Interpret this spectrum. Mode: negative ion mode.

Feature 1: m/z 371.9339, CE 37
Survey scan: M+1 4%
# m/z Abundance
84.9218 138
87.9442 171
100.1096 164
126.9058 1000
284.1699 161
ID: Likely inorganic or metal-containing ion. (p = 0.65). Elutes at 35.6 min.

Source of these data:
Source: Mus musculus
Acquired on: Thermo Q Exactive Plus Orbitrap
Study design: Primary hepatocytes from GLS2 knockout and wild-type mice were compared after a glutamine-free period and 60 min of glutamine resupply. The aim was to find metabolite features altered by GLS2 loss and to test a retention time prediction model for identifying them.
Treatment: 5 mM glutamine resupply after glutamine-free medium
Genotype: wild type
Time: 60 min after glutamine
Material: primary hepatocytes
Sample: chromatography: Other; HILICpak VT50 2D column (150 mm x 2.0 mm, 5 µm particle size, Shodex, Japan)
Dataset: GLS2KO vs WT mouse hepatocytes
Repository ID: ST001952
